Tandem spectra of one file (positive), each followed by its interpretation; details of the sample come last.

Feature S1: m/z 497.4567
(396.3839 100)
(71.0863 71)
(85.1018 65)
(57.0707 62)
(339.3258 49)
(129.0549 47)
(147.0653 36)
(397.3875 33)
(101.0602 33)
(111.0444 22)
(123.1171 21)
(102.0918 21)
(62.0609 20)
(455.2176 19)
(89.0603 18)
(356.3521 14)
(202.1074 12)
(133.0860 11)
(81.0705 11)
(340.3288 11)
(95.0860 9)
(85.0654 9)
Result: Tentative composition C31H61O4+. Retention 418 s.
Peak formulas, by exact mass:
57.0707: C4H9+
71.0863: C5H11+
81.0705: C6H9+
85.0654: C5H9O+
85.1018: C6H13+
95.0860: C7H11+
101.0602: C5H9O2+
111.0444: C6H7O2+
129.0549: C6H9O3+
147.0653: C6H11O4+
339.3258: C22H43O2+

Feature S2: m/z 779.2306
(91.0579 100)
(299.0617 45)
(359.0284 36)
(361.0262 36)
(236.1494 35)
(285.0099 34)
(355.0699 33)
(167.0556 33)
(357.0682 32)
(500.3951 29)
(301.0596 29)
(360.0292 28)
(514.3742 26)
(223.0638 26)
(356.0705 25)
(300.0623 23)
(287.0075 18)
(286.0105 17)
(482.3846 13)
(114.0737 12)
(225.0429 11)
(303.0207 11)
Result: Unassigned. Retention 418 s.

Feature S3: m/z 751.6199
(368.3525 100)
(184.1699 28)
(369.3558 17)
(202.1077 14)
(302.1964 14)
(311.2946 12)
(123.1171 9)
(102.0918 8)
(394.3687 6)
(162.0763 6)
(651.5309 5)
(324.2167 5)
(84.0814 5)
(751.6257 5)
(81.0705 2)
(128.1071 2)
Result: Low-mass fragments fit 102.0918 C5H12NO+, 84.0814 C5H10N+. Candidate ion formulas, none certain: C44H83N2O7+ 0.26. Retention 419 s.

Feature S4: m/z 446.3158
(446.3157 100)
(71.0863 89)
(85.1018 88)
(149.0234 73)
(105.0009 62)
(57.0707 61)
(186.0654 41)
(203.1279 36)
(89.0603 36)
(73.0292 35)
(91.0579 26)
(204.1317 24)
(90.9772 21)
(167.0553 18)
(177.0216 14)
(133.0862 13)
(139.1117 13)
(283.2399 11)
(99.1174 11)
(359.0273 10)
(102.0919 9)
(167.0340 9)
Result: Low-mass fragments fit 133.0862 C6H13O3+, 102.0919 C5H12NO+, 99.1174 C7H15+, 89.0603 C4H9O2+, 85.1018 C6H13+, 73.0292 C3H5O2+, 71.0863 C5H11+, 57.0707 C4H9+. Possible markers: 89.0603 (polyethylene glycol unit). Retention 419 s.

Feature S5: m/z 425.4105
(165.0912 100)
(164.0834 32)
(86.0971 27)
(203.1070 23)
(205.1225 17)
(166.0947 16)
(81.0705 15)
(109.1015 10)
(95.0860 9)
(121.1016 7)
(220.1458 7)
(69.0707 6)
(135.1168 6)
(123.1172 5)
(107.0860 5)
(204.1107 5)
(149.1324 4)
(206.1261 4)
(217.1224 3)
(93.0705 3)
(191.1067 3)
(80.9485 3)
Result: Candidate ion formulas, none certain: C26H53N2O2+ 0.66. If right, neutral C26H52N2O2, [M+H]+. Assuming C26H53N2O2+: main product ions: 165.0912 C10H13O2+, 149.1324 C11H17+, 135.1168 C10H15+, 121.1016 C9H13+, 109.1015 C8H13+, 107.0860 C8H11+, 95.0860 C7H11+, 86.0971 C5H12N+, 81.0705 C6H9+, 69.0707 C5H9+. Retention 419 s.

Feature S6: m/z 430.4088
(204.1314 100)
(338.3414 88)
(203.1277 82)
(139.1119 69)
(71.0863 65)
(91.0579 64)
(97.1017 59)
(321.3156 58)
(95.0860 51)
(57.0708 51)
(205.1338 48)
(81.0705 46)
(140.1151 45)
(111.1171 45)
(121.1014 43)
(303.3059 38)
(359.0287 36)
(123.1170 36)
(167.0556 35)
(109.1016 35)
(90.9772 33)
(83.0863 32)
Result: Low-mass fragments fit 121.1014 C9H13+, 111.1171 C8H15+, 109.1016 C8H13+, 97.1017 C7H13+, 95.0860 C7H11+, 83.0863 C6H11+, 81.0705 C6H9+, 71.0863 C5H11+, 57.0708 C4H9+. Retention 420 s.

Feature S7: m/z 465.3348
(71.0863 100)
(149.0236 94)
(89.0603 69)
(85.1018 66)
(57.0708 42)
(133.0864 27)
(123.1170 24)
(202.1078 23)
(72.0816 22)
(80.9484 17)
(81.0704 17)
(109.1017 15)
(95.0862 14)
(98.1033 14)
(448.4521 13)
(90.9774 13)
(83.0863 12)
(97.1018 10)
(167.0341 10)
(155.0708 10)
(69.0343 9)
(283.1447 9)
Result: Low-mass fragments fit 155.0708 C8H11O3+, 133.0864 C6H13O3+, 109.1017 C8H13+, 97.1018 C7H13+, 95.0862 C7H11+, 89.0603 C4H9O2+, 85.1018 C6H13+, 83.0863 C6H11+, 81.0704 C6H9+, 72.0816 C4H10N+, 71.0863 C5H11+, 69.0343 C4H5O+, 57.0708 C4H9+. Possible markers: 133.0864 (polyethylene glycol unit), 89.0603 (polyethylene glycol unit). Retention 420 s.

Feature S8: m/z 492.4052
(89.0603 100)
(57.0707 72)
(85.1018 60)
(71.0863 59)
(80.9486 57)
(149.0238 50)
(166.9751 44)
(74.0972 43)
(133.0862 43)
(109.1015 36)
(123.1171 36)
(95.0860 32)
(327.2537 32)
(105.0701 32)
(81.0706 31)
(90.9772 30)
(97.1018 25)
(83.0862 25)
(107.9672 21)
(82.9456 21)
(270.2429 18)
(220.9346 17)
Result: Low-mass fragments fit 133.0862 C6H13O3+, 109.1015 C8H13+, 105.0701 C8H9+, 97.1018 C7H13+, 95.0860 C7H11+, 89.0603 C4H9O2+, 85.1018 C6H13+, 83.0862 C6H11+, 81.0706 C6H9+, 74.0972 C4H12N+, 71.0863 C5H11+, 57.0707 C4H9+. Possible markers: 133.0862 (polyethylene glycol unit), 89.0603 (polyethylene glycol unit). Retention 420 s.

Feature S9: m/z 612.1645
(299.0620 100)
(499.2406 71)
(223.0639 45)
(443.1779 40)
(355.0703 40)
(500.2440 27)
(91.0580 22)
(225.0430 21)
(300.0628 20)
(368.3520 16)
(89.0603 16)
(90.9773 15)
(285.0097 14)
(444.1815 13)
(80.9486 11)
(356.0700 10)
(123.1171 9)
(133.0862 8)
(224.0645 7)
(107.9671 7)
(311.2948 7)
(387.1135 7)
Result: Likely siloxane background ion. Retention 421 s.

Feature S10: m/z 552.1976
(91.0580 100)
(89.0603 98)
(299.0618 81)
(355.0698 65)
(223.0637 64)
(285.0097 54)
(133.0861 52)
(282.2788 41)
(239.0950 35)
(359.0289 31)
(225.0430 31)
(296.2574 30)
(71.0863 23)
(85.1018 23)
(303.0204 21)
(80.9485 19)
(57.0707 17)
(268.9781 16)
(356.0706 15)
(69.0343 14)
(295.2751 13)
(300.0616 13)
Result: Low-mass fragments fit 89.0603 C4H9O2+, 85.1018 C6H13+, 71.0863 C5H11+, 69.0343 C4H5O+, 57.0707 C4H9+. Possible markers: 89.0603 (polyethylene glycol unit). Retention 422 s.

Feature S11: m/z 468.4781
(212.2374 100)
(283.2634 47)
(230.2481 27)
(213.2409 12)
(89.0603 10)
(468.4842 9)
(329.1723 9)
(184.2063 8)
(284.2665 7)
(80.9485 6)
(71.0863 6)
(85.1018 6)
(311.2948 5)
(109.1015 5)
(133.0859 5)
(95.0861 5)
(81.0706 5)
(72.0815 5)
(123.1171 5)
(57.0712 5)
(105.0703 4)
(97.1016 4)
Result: Candidate ion formulas, none certain: C30H62NO2+ 0.80. If right, neutral C30H61NO2, [M+H]+. Assuming C30H62NO2+: fragments: 311.2948 C20H39O2+, 283.2634 C18H35O2+, 230.2481 C14H32NO+, 212.2374 C14H30N+, 184.2063 C12H26N+, 109.1015 C8H13+, 105.0703 C8H9+, 97.1016 C7H13+, 95.0861 C7H11+, 85.1018 C6H13+, 81.0706 C6H9+, 72.0815 C4H10N+, 71.0863 C5H11+. Retention 422 s.

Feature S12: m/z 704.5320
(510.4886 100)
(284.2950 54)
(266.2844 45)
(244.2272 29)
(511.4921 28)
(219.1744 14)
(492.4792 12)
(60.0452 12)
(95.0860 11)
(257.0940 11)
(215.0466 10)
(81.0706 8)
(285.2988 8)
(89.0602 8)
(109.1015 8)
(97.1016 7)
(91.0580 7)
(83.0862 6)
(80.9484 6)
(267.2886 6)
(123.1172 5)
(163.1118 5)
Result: Low-mass fragments fit 109.1015 C8H13+, 97.1016 C7H13+, 95.0860 C7H11+, 89.0602 C4H9O2+, 83.0862 C6H11+, 81.0706 C6H9+, 60.0452 C2H6NO+. Retention 422 s.

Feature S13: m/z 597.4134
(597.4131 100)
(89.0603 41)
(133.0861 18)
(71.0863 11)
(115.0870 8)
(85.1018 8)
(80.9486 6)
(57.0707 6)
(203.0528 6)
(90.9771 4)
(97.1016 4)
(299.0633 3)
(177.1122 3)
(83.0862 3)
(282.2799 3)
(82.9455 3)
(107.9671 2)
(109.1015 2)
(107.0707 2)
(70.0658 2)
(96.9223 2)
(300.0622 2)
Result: Tentative composition C35H58NaO6+. Retention 424 s.
Chance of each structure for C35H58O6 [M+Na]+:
0.15 Clerosterol glucoside, C=C(C)C(CC)CCC(C)C1CCC2C3CC=C4CC(OC5OC(CO)C(O)C(O)C5O)CCC4(C)C3CCC12C
0.85 something else
Peak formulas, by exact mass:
57.0707: C4H9+
71.0863: C5H11+
83.0862: C6H11+
85.1018: C6H13+
97.1016: C7H13+
107.0707: C4H11O3+
109.1015: C8H13+
203.0528: C6H12NaO6+
597.4131: C35H58NaO6+ (precursor)

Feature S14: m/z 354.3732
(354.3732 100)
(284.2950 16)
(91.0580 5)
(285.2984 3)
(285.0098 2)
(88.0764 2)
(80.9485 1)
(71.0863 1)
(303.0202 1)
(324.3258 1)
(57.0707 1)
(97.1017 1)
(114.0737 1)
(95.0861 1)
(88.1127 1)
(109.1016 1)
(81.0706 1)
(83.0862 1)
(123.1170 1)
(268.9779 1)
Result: Likely amylamine-C18:0, CCCCCCCCCCCCCCCCCC(=O)NCCCCC or a close isomer (C23H47NO, [M+H]+). Retention 425 s.
Chance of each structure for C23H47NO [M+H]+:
0.11 CCCCCCCCCCCCCCCCCC(=O)NCC(C)CC (in silico)
0.03 amylamine-C18:0, CCCCCCCCCCCCCCCCCC(=O)NCCCCC
0.86 something else
Peak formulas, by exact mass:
57.0707: C4H9+
71.0863: C5H11+
88.0764: C4H10NO+
95.0861: C7H11+
97.1017: C7H13+
284.2950: C18H38NO+
354.3732: C23H48NO+ (precursor)

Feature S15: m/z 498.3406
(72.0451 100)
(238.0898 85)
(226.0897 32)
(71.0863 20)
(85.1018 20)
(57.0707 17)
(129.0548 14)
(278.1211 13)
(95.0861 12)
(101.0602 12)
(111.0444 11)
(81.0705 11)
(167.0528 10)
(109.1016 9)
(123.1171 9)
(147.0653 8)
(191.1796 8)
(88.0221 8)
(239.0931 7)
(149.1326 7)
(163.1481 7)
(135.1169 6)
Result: Tentative composition C31H48NO2S+. Retention 426 s.
Peak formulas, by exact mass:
57.0707: C4H9+
71.0863: C5H11+
72.0451: C3H6NO+
81.0705: C6H9+
85.1018: C6H13+
88.0221: C3H6NS+
95.0861: C7H11+
101.0602: C5H9O2+
109.1016: C8H13+
111.0444: C6H7O2+
135.1169: C10H15+
149.1326: C11H17+
163.1481: C12H19+
167.0528: C9H11OS+
191.1796: C14H23+
226.0897: C11H16NO2S+
238.0898: C12H16NO2S+
278.1211: C15H20NO2S+

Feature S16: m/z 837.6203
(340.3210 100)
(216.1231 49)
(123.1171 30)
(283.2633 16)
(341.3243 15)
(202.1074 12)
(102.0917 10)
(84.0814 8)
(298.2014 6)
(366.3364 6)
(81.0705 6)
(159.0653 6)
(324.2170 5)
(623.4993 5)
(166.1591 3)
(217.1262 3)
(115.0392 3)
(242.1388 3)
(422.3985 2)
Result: Low-mass fragments fit 102.0917 C5H12NO+, 84.0814 C5H10N+, 81.0705 C6H9+. Retention 426 s.

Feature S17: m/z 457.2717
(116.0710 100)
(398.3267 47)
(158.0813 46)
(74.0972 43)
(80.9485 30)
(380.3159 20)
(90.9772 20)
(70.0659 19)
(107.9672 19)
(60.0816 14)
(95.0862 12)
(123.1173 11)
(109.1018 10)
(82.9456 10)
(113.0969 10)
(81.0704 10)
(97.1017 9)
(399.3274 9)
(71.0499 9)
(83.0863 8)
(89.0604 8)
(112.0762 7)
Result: Low-mass fragments fit 116.0710 C5H10NO2+, 113.0969 C7H13O+, 112.0762 C6H10NO+, 109.1018 C8H13+, 97.1017 C7H13+, 95.0862 C7H11+, 89.0604 C4H9O2+, 83.0863 C6H11+, 81.0704 C6H9+, 74.0972 C4H12N+, 71.0499 C4H7O+, 70.0659 C4H8N+, 60.0816 C3H10N+. Possible markers: 70.0659 (proline immonium). Retention 428 s.

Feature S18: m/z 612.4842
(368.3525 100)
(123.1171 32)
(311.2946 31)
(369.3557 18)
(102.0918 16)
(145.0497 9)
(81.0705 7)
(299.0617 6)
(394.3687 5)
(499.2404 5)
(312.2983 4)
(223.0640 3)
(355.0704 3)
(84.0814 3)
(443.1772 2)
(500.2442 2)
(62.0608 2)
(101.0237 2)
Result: Tentative composition C35H66NO7+. Retention 428 s.
Chance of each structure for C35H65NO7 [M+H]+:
0.20 CCCCCCCCCCCCCCCCCC(=O)OCCN1C(C)(C)CC(OC(=O)CCC(=O)OCCO)CC1(C)C (in silico)
0.80 something else
Peak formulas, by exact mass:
81.0705: C6H9+
102.0918: C5H12NO+
145.0497: C6H9O4+
311.2946: C20H39O2+
368.3525: C23H46NO2+
394.3687: C25H48NO2+

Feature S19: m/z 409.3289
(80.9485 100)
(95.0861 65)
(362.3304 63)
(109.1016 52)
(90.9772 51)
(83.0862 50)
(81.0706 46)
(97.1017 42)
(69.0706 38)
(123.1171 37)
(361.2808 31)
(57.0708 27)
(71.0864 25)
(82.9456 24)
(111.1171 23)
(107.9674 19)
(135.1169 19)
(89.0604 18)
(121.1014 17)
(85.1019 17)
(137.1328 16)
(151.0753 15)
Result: Low-mass fragments fit 137.1328 C10H17+, 135.1169 C10H15+, 121.1014 C9H13+, 111.1171 C8H15+, 109.1016 C8H13+, 97.1017 C7H13+, 95.0861 C7H11+, 89.0604 C4H9O2+, 85.1019 C6H13+, 83.0862 C6H11+, 81.0706 C6H9+, 71.0864 C5H11+, 69.0706 C5H9+. Possible markers: 89.0604 (polyethylene glycol unit). Retention 428 s.

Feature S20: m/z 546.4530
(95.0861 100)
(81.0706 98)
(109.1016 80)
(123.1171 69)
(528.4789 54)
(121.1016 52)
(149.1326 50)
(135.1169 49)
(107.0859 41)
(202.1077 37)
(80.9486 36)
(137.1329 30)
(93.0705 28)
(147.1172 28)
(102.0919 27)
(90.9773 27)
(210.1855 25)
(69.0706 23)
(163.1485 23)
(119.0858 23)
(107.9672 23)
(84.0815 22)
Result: Low-mass fragments fit 163.1485 C12H19+, 149.1326 C11H17+, 147.1172 C11H15+, 137.1329 C10H17+, 135.1169 C10H15+, 121.1016 C9H13+, 119.0858 C9H11+, 109.1016 C8H13+, 107.0859 C8H11+, 102.0919 C5H12NO+, 95.0861 C7H11+, 93.0705 C7H9+, 84.0815 C5H10N+, 81.0706 C6H9+, 69.0706 C5H9+. Possible markers: 84.0815 (lysine or pipecolate immonium). Retention 431 s.

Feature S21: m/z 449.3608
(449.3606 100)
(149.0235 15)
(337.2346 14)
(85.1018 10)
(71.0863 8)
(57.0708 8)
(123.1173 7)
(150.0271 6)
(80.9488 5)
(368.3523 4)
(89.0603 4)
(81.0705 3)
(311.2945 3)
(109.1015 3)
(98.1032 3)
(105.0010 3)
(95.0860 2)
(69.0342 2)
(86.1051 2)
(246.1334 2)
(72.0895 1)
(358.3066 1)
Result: Tentative composition C26H50NaO4+. Retention 433 s.

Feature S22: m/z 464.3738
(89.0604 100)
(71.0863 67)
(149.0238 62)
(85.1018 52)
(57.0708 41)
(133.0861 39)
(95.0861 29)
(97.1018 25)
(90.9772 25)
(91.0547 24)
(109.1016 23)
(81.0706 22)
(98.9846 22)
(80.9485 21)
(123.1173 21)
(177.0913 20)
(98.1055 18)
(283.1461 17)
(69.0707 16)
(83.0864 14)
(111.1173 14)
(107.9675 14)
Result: Tentative composition C28H50NO4+. Retention 434 s.
Peak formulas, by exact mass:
57.0708: C4H9+
69.0707: C5H9+
71.0863: C5H11+
81.0706: C6H9+
83.0864: C6H11+
85.1018: C6H13+
91.0547: C7H7+
95.0861: C7H11+
97.1018: C7H13+
109.1016: C8H13+
111.1173: C8H15+
149.0238: C8H5O3+
177.0913: C11H13O2+

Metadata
Organism: Mus musculus
MS platform: Q Exactive Plus
Treatment: imidacloprid
Material: cells
Strain: Neuro-2a
Project: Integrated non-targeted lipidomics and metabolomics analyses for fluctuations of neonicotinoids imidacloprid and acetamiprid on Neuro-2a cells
